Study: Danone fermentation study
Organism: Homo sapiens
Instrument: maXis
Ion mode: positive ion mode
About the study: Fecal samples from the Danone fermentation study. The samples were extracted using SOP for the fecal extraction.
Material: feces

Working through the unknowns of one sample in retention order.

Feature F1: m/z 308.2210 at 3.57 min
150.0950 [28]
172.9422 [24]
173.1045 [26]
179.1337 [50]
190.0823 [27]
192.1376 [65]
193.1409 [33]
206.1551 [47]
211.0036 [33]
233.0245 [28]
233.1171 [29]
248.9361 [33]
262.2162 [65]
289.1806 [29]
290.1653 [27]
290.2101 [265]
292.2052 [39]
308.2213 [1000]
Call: C18H30NO3+; most likely C18H29NO3 as [M+H]+. No structure assigned.

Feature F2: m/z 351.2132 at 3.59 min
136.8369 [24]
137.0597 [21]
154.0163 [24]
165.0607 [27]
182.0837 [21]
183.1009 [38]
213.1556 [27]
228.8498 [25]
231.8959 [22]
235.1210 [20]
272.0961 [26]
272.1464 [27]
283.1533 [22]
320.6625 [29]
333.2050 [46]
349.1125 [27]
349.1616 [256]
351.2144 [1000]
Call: Best ion formula, uncertain: C18H32NaO5+. A better scan would help confirm this.

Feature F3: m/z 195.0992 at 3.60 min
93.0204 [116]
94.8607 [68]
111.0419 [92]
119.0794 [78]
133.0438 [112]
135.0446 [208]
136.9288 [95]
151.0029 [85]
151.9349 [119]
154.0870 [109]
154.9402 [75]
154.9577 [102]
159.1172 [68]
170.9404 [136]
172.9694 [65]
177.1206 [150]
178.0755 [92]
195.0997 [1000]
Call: Best ion formula, uncertain: C9H16NaO3+. A better scan would help confirm this.

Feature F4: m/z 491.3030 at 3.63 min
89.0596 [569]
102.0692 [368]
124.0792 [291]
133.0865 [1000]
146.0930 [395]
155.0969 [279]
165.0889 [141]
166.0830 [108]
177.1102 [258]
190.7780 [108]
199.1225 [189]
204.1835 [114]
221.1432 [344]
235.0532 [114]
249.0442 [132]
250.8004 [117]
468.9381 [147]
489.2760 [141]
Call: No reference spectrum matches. No confident formula. Low-mass fragments fit 133.0865 C6H13O3+, 89.0596 C4H9O2+.

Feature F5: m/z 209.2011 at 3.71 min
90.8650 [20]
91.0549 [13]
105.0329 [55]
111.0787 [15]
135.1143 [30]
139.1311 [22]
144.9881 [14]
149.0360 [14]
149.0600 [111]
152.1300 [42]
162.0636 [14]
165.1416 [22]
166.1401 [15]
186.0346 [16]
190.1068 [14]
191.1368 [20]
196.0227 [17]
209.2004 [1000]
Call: Best ion formula, uncertain: C13H25N2+. A better scan would help confirm this.

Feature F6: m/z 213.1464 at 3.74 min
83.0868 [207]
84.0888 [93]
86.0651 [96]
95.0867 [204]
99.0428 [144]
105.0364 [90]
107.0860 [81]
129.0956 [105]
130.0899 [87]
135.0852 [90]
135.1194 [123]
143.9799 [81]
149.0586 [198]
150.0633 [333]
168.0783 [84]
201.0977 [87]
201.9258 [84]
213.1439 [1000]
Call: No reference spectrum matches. No confident formula.

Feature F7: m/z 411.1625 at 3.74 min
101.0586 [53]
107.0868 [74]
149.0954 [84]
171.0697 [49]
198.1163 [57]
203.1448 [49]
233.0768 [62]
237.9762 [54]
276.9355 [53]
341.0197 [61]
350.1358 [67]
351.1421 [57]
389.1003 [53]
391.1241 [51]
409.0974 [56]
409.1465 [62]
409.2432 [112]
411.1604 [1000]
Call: Best ion formula, uncertain: C18H28NaO9+. A better scan would help confirm this.

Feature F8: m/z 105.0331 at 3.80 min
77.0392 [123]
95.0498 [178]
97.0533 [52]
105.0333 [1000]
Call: Ion formula C7H5O+; adduct and structure open. May be an in-source fragment.

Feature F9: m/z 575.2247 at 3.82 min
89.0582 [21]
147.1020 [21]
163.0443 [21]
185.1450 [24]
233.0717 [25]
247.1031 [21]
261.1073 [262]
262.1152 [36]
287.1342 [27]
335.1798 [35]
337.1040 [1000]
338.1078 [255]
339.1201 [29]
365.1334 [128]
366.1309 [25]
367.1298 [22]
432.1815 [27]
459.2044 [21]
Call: Best ion formula, uncertain: C31H36NaO9+. Estimated probability 0.60.
Assigned peaks: 337.1040 C18H18NaO5+ | 365.1334 C20H22NaO5+

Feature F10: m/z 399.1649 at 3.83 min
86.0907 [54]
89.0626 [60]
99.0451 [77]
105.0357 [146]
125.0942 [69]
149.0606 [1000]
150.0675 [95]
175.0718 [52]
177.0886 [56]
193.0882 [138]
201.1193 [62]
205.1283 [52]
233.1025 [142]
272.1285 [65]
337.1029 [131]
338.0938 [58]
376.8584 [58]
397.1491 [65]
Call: Best ion formula, uncertain: C19H27O9+. A better scan would help confirm this.

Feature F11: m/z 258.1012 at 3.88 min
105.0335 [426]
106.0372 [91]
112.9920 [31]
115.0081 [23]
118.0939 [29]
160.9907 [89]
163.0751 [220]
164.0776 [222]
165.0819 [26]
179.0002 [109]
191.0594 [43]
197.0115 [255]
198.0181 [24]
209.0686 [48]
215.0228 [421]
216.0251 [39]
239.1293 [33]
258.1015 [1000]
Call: Probably not a sample metabolite as such: calcium adduct ion, CaC10H20NO4+. Estimated probability 0.52.

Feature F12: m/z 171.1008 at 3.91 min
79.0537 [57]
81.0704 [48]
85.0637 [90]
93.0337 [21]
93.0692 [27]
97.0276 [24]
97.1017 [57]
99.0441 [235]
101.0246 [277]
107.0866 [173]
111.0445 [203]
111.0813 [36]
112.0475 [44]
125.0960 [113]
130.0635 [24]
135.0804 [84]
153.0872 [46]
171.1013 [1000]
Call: C9H15O3+; most likely C9H14O3 as [M+H]+. No structure assigned. Estimated probability 0.94.
Assigned peaks: 79.0537 C6H7+ (loss of C3H8O3) | 81.0704 C6H9+ (loss of C3H6O3) | 85.0637 C5H9O+ (loss of C4H6O2) | 93.0337 C6H5O+ (loss of C3H10O2) | 93.0692 C7H9+ (loss of C2H6O3) | 97.0276 C5H5O2+ (loss of C4H10O) | 97.1017 C7H13+ (loss of C2H2O3) | 99.0441 C5H7O2+ (loss of C4H8O) | 111.0445 C6H7O2+ (loss of C3H8O) | 111.0813 C7H11O+ (loss of C2H4O2) | 125.0960 C8H13O+ (loss of CH2O2) | 135.0804 C9H11O+ (loss of 2 H2O) | 171.1013 C9H15O3+ (precursor)

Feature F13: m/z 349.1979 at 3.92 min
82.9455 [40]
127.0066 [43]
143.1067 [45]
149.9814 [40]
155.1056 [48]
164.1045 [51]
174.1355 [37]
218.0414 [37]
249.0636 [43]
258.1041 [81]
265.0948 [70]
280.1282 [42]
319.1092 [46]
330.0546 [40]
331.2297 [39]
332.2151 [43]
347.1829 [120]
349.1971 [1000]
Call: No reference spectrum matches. No confident formula. Low-mass fragments fit 143.1067 C8H15O2+.

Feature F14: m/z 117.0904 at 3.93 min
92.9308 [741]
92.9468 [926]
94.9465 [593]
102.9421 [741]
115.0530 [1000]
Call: Best ion formula, uncertain: C6H13O2+. A better scan would help confirm this. Much of the strong signal is not assigned to this ion.

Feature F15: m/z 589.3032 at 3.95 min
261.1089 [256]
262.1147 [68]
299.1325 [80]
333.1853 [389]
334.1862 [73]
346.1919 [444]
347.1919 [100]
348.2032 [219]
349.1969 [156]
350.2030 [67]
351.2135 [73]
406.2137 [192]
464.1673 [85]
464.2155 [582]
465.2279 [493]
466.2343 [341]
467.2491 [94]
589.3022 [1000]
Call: Best ion formula, uncertain: C33H41N4O6+. Likely class: Tetrapyrroles and derivatives. A better scan would help confirm this. Estimated probability 0.85.
Assigned peaks: 261.1089 C10H17N2O6+ | 333.1853 C23H25O2+ | 346.1919 C22H24N3O+ | 347.1919 C14H27N4O6+ | 348.2032 C19H28N2O4+• | 351.2135 C18H29N3O4+• | 464.1673 C24H24N4O6+• | 464.2155 C26H30N3O5+ | 465.2279 C28H33O6+ | 466.2343 C26H32N3O5+ | 589.3022 C33H41N4O6+ (precursor)
